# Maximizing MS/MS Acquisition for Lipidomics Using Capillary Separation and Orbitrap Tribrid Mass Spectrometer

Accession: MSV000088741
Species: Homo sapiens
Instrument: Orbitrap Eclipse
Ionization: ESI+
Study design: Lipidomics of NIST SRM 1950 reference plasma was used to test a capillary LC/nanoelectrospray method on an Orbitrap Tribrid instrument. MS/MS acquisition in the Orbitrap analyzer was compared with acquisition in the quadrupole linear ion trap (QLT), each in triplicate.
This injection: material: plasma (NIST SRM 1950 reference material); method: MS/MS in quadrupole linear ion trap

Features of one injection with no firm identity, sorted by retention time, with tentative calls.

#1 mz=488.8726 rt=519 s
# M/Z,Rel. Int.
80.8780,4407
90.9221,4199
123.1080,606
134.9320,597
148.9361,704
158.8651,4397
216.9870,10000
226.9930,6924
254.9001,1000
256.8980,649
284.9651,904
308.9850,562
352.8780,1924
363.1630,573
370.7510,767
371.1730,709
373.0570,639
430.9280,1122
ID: Reads as inorganic or metal-containing ion.

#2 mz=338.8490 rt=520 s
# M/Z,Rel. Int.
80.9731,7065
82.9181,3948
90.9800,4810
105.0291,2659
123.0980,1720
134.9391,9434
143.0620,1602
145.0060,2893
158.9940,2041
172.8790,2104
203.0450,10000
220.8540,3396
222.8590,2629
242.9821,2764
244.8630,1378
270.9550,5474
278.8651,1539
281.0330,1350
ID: Reads as inorganic or metal-containing ion.

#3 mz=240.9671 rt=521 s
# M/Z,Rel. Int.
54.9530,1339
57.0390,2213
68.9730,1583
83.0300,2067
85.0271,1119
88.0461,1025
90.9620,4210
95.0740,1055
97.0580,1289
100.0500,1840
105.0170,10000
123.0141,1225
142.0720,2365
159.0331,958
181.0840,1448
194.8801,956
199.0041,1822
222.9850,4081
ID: Reads as salt cluster ion (C4H3O4F3Na3+). This scan alone may not settle the call.

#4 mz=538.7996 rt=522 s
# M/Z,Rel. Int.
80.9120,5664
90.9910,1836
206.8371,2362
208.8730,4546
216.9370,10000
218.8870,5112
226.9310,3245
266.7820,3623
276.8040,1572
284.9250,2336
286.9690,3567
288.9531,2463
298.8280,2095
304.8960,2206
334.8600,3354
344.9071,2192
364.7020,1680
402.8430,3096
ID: Reads as inorganic or metal-containing ion.

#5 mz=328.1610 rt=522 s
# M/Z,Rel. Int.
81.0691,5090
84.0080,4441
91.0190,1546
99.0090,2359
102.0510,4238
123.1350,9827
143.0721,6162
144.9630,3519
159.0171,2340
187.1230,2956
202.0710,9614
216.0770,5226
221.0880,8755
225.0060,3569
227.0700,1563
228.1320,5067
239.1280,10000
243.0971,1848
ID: No confident match or formula.

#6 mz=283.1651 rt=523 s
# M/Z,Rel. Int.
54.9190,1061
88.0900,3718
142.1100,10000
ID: Tentative composition C14H23N2O4+. This scan alone may not settle the call.
Structure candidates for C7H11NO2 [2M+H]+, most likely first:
- 1-morpholin-4-ylprop-2-en-1-one, C=CC(=O)N1CCOCC1 24%
- other 76%

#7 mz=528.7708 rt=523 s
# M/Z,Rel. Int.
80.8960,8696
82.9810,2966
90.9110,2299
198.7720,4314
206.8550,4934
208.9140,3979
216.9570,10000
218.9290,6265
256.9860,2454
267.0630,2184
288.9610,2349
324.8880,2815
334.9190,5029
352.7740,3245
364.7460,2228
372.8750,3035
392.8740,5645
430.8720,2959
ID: Reads as inorganic or metal-containing ion.

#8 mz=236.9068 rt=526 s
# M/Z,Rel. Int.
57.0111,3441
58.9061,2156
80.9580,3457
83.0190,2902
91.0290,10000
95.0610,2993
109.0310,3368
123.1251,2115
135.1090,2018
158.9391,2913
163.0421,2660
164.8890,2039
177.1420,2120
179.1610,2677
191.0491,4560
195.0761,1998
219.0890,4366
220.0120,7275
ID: No confident match or formula.
